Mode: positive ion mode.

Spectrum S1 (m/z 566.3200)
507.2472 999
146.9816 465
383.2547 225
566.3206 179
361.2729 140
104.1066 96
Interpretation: Likely the lipid LPC 20:4 (C28H50NO7P, [M+Na]+). (p = 0.86). Observed at 388 s.
Annotated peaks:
  566.3206 C28H50NNaO7P+ (precursor)
  507.2472 C25H41NaO7P+ (loss of C3H9N)
  361.2729 C23H37O3+
  146.9816 C2H5NaO4P+
  104.1066 C5H14NO+

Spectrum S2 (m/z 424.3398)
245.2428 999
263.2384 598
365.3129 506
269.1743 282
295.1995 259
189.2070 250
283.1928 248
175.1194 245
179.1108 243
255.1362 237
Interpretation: Tentative composition C25H46NO4+. This scan alone may not settle the call. Observed at 390 s.

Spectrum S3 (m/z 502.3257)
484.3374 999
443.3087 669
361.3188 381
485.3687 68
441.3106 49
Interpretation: Tentative composition C26H49NO6P+. This scan alone may not settle the call. Observed at 406 s.

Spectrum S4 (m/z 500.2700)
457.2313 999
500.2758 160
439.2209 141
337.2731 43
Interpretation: Tentatively the lipid LPE 18:2 (C23H44NO7P, [M+Na]+). (p = 0.52). Observed at 416 s.
Annotated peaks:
  500.2758 C23H44NNaO7P+ (precursor)
  457.2313 C21H39NaO7P+ (loss of C2H5N)
  439.2209 C21H37NaO6P+ (loss of C2H7NO)
  337.2731 C21H37O3+ (loss of C2H7NNaO4P)

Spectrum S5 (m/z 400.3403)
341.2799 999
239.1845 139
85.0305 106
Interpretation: Ion formula C23H46NO4+; adduct and structure open. This scan alone may not settle the call. Some main peaks are unassigned, so the spectrum may be mixed. Observed at 427 s.

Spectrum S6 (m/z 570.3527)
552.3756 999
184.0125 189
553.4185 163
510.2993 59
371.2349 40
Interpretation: Tentative composition C30H53NO7P+. This scan alone may not settle the call. Some main peaks are unassigned, so the spectrum may be mixed. Observed at 430 s.

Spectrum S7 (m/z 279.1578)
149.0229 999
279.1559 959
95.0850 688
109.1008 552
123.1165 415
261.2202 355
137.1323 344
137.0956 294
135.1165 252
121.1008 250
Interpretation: Likely formula C16H22O4 ([M+H]+, ion C16H23O4+). Class: Benzene and substituted derivatives. (p = 0.93). Observed at 432 s.
Ranked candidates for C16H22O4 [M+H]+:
  Dibutyl phthalate, CCCCOC(=O)c1ccccc1C(=O)OCCCC 0.30
  Diisobutyl phthalate, CC(C)COC(=O)c1ccccc1C(=O)OCC(C)C 0.10
  MEHP, CCCCC(CC)COC(=O)c1ccccc1C(=O)O 0.04
  none of these 0.56
Annotated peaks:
  279.1559 C16H23O4+ (precursor)
  149.0229 C8H5O3+ (loss of C8H18O)
  137.1323 C10H17+ (loss of C6H6O4)
  137.0956 C9H13O+ (loss of C7H10O3)
  135.1165 C10H15+ (loss of C6H8O4)
  123.1165 C9H15+ (loss of C7H8O4)
  121.1008 C9H13+ (loss of C7H10O4)
  109.1008 C8H13+ (loss of C8H10O4)
  95.0850 C7H11+ (loss of C9H12O4)

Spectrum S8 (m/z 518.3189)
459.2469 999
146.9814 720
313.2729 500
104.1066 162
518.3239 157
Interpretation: Tentatively the lipid LPC 16:0 (C24H50NO7P, [M+Na]+). (p = 0.64). Observed at 435 s.
Annotated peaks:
  518.3239 C24H50NNaO7P+ (precursor)
  459.2469 C21H41NaO7P+ (loss of C3H9N)
  313.2729 C19H37O3+
  146.9814 C2H5NaO4P+
  104.1066 C5H14NO+

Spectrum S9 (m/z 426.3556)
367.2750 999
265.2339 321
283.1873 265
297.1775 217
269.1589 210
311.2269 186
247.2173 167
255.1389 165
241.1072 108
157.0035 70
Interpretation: Ion formula C25H48NO4+; adduct and structure open. This scan alone may not settle the call. Observed at 439 s.

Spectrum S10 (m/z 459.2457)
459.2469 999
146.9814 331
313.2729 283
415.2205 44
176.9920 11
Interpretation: Tentatively C=COP(=O)(O)OCC(O)COC(=O)CCCCCCCCCCCCCCC or a related isomer (C21H41O7P, [M+Na]+). (p = 0.51). Observed at 446 s.
Ranked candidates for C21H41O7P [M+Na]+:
  C=COP(=O)(O)OCC(O)COC(=O)CCCCCCCCCCCCCCC 0.25
  CCCCCCCCCCCCCCCC(=O)OCC(O)COP1(=O)OCCO1 (in silico) 0.10
  none of these 0.65
Annotated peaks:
  459.2469 C21H41NaO7P+ (precursor)
  415.2205 C19H37NaO6P+ (loss of C2H4O)
  313.2729 C19H37O3+ (loss of C2H4NaO4P)
  146.9814 C2H5NaO4P+

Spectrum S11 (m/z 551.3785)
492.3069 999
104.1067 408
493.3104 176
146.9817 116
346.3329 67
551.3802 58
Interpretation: Mass differences fit C3H9N to 492.3069. Small ions: 104.1067 C5H14NO+. Often a marker: 104.1067 (choline); isomers are possible. Observed at 453 s.

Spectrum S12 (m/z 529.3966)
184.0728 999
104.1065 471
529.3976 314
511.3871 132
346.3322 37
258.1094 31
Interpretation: Mass differences fit H2O to 511.3871. Candidate ion formulas, none certain: C32H53N2O4+ (82% of fragment height). The first would be C32H52N2O4 as [M+H]+. Under C32H53N2O4+: fragments: 511.3871 C32H51N2O3+, 104.1065 C5H14NO+. Observed at 455 s.

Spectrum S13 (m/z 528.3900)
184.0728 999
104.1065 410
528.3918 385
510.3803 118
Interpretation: Mass differences fit H2O to 510.3803. Small ions: 104.1065 C5H14NO+. Often a marker: 104.1065 (choline); isomers are possible. Candidate ion formulas, none certain: C29H55ClN3O3+ (94% of fragment height); C28H55N3O4P+ (94% of fragment height). Observed at 456 s.

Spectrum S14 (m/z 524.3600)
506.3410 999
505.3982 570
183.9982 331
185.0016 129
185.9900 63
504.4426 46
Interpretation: Tentative composition C26H53NO7P+. What was isolated is the M+2 isotope of that ion. Observed at 459 s.

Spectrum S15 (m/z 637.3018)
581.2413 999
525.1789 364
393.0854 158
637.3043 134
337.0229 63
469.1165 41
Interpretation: Tentative composition C33H51O8P2+. This ion alone may not settle the call. (p = 0.75). Observed at 471 s.
Annotated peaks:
  637.3043 C33H51O8P2+ (precursor)
  581.2413 C29H43O8P2+ (loss of C4H8)
  525.1789 C25H35O8P2+ (loss of C8H16)
  469.1165 C21H27O8P2+ (loss of C12H24)
  393.0854 C15H23O8P2+
  337.0229 C11H15O8P2+

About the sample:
Sample origin: Homo sapiens
Acquired on: LTQ Velos ETD
Preparation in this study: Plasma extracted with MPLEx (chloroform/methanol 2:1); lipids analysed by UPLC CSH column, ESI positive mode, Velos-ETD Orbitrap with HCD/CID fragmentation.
Method: LC-MS/MS lipidomics, positive mode
Clinical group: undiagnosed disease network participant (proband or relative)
Material: blood plasma
Study: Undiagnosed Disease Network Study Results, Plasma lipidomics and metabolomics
